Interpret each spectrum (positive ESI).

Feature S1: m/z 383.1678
121.0621: 320 C6H10NaO+; 123.0415: 999; 125.0235: 170 C6H5O3+; 137.0575: 317 C6H10NaO2+; 153.0550: 183 C8H9O3+; 163.0727: 124 C8H12NaO2+; 179.0672: 177 C8H12NaO3+; 179.1039: 507 C9H16NaO2+; 181.0826: 335 C8H14NaO3+; 183.0623: 245 C7H12NaO4+; 193.0826: 188 C9H14NaO3+ (C8H14O5 lost); 195.0986: 183 C9H16NaO3+ (C8H12O5 lost); 197.0788: 348 C8H14NaO4+ (C9H14O4 lost); 209.0798: 378; 219.0990: 160 C11H16NaO3+ (C6H12O5 lost); 223.0917: 198; 232.1056: 141; 235.1334: 188 C14H19O3+ (C3H9NaO5 lost); 237.1107: 209; 249.1119: 134 C14H17O4+ (C3H11NaO4 lost); 251.0848: 132; 251.1241: 134; 255.1186: 832; 267.1197: 253 C12H20NaO5+ (C5H8O3 lost); 381.1495: 250; 381.1862: 270
ID: Likely formula C17H28O8 ([M+Na]+, ion C17H28NaO8+). Estimated probability 0.86. tR 11.2 min.

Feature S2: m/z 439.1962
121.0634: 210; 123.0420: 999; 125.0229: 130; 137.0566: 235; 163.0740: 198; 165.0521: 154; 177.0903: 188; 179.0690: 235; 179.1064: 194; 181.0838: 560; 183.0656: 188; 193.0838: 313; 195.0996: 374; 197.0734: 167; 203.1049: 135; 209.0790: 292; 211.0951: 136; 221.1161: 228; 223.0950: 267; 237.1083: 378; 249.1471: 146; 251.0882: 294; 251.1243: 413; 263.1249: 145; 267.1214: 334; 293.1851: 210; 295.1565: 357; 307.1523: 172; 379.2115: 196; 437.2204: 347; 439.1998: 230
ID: Mass differences fit C5H8O4 to 307.1523. By mass alone: 125.0229 C6H5O3+. No formula scored well. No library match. tR 11.3 min.

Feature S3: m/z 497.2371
121.0641: 300 C8H9O+; 123.0416: 952; 125.0207: 217 C4H6NaO3+; 137.0568: 980 C6H10NaO2+; 138.0658: 285; 177.0848: 380; 179.0707: 421 C10H11O3+; 179.1084: 359; 181.0831: 999 C8H14NaO3+; 183.0606: 223; 193.0866: 317 C11H13O3+; 195.0986: 391 C9H16NaO3+; 197.0786: 383 C8H14NaO4+; 203.1089: 257; 207.1011: 264 C12H15O3+; 209.0805: 610 C11H13O4+; 223.0980: 276; 233.1121: 285; 235.1334: 308 C14H19O3+; 237.1095: 519 C11H18NaO4+; 239.0863: 247 C19H11+; 251.0920: 257 C13H15O5+; 251.1249: 332 C12H20NaO4+; 253.1092: 221; 255.1205: 312 C11H20NaO5+; 277.1412: 410 C14H22NaO4+; 293.1752: 217 C17H25O4+; 295.1515: 370 C14H24NaO5+; 309.1283: 280; 311.1448: 242; 365.1594: 251; 365.1933: 280 C18H30NaO6+ (C5H8O4 lost); 494.5679: 276; 495.2196: 234; 495.2603: 344; 495.5663: 276
ID: Tentative composition C23H38NaO10+. Estimated probability 0.65. tR 11.3 min.

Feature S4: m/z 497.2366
121.0632: 289 C6H10NaO+; 123.0422: 999; 137.0559: 459; 163.0693: 301; 179.1093: 433; 181.0846: 611; 191.0684: 409 C9H12NaO3+; 193.0852: 713 C11H13O3+; 195.0655: 257 C10H11O4+; 195.1000: 359 C9H16NaO3+; 197.0794: 388; 207.1036: 301; 209.0839: 595; 223.0945: 871 C10H16NaO4+; 233.1174: 260 C14H17O3+; 235.1349: 296; 237.1125: 711 C13H17O4+; 238.1173: 278; 249.1129: 307 C14H17O4+; 251.0924: 349 C13H15O5+; 251.1275: 315 C14H19O4+; 253.1033: 417; 253.1424: 488; 267.1199: 585 C12H20NaO5+; 283.1241: 328; 295.1198: 359; 295.1534: 551 C16H23O5+; 309.1315: 414 C14H22NaO6+ (C9H16O4 lost); 309.1669: 456 C15H26NaO5+ (C8H12O5 lost); 311.1439: 301; 349.1591: 343; 494.5622: 684; 495.2234: 310; 495.4474: 270; 495.5746: 325; 497.2351: 501 C23H38NaO10+ (precursor)
ID: Tentative composition C23H38NaO10+. This scan alone may not settle the call. Estimated probability 0.61. tR 11.4 min.

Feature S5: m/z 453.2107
97.0655: 276 C6H9O+; 121.0635: 249; 123.0426: 392; 125.0186: 237; 137.0583: 632 C6H10NaO2+; 163.0717: 337; 165.0526: 273 C7H10NaO3+; 165.0873: 240; 179.0679: 410 C8H12NaO3+; 179.1056: 380; 181.0856: 273 C10H13O3+; 183.0643: 273 C9H11O4+; 191.0689: 258; 193.0879: 307; 195.1002: 322; 197.0718: 352; 205.0835: 234 C10H14NaO3+; 207.1009: 525 C12H15O3+; 209.0782: 999 C9H14NaO4+; 209.1187: 264; 221.1174: 389 C13H17O3+; 223.0957: 264 C12H15O4+; 225.0680: 671; 235.1281: 480; 237.1113: 355 C13H17O4+; 239.1292: 237; 253.1386: 267; 265.1414: 343 C13H22NaO4+ (C8H12O5 lost); 267.1121: 249; 297.1306: 243 C13H22NaO6+ (C8H12O3 lost); 323.1540: 261; 325.1253: 237 C14H22NaO7+ (C7H12O2 lost); 325.1587: 237; 451.1577: 304; 451.2306: 349; 451.2633: 361
ID: Tentative composition C21H34NaO9+. This scan alone may not settle the call. Estimated probability 0.69. tR 11.6 min.

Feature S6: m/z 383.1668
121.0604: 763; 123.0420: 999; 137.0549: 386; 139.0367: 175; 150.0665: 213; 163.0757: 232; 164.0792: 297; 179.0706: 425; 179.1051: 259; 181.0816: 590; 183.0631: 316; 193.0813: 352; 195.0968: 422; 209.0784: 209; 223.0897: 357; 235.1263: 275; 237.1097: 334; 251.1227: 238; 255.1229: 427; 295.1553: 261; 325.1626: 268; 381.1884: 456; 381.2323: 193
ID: Tentative composition C17H28NaO8+. This scan alone may not settle the call. tR 11.7 min.

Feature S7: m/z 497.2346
121.0635: 246; 121.1013: 155 C9H13+; 123.0407: 999; 165.0812: 145; 177.0862: 444; 179.0702: 378 C10H11O3+; 181.0838: 692 C8H14NaO3+; 191.0672: 157 C9H12NaO3+; 193.0827: 481 C9H14NaO3+; 195.0996: 328 C9H16NaO3+; 197.0814: 404 C10H13O4+; 209.0798: 654 C11H13O4+; 223.0958: 242 C12H15O4+; 235.1312: 246 C12H20NaO3+; 237.1110: 401; 239.1233: 171; 249.1069: 151; 251.0930: 181; 251.1228: 425; 253.1028: 216; 263.1621: 153 C14H24NaO3+; 267.1218: 334 C14H19O5+; 293.1042: 212; 295.1533: 444 C16H23O5+; 307.1538: 185 C17H23O5+ (C6H15NaO5 lost); 309.1295: 190; 309.1633: 339; 325.1612: 168 C15H26NaO6+ (C8H12O4 lost); 337.1984: 144 C17H30NaO5+ (C6H8O5 lost); 365.1552: 157; 495.2832: 147
ID: Likely formula C23H38O10 ([M+Na]+, ion C23H38NaO10+). This scan alone may not settle the call. Estimated probability 0.75. tR 11.9 min.

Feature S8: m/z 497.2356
90.9738: 216; 121.0646: 304 C8H9O+; 123.0424: 999; 137.0609: 375; 151.0742: 214; 153.0524: 207 C6H10NaO3+; 169.0443: 189; 177.0894: 178 C9H14NaO2+; 179.0676: 201 C8H12NaO3+; 179.1084: 258; 181.0837: 502 C8H14NaO3+; 191.0705: 243 C11H11O3+; 193.0857: 314 C11H13O3+; 195.0980: 245; 197.0788: 450 C8H14NaO4+; 205.0865: 220 C12H13O3+; 209.0780: 628 C9H14NaO4+; 221.0807: 228 C12H13O4+; 221.1128: 230; 222.1199: 224; 223.0945: 176 C10H16NaO4+; 235.1314: 375 C12H20NaO3+; 237.1097: 685 C11H18NaO4+; 251.0868: 274; 251.1298: 540; 281.0939: 180; 293.1359: 337 C14H22NaO5+; 295.1516: 281 C14H24NaO5+; 307.1508: 209 C15H24NaO5+ (C8H14O5 lost); 311.1443: 237; 365.1576: 243 C17H26NaO7+ (C6H12O3 lost); 367.1775: 356; 369.1954: 186; 495.2462: 222; 495.3037: 189; 495.5720: 178
ID: Likely formula C23H38O10 ([M+Na]+, ion C23H38NaO10+). This scan alone may not settle the call. Estimated probability 0.83. tR 11.9 min.

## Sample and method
Mass spectrometer: maXis
Study design: Crude synthetic mixtures of N-acyl amides, made with fatty acids of different chain lengths and unsaturation, were analysed by LC-MS/MS. The spectra serve as reference standards for reverse metabolomics searches of public datasets. There is no biological comparison.
Method: LC-MS/MS positive mode, maXis Q-ToF
Material: synthetic N-acyl amide mixture from C5:0 fatty acid
Run type: standard
Project: Synthetic mixtures of acyl amides
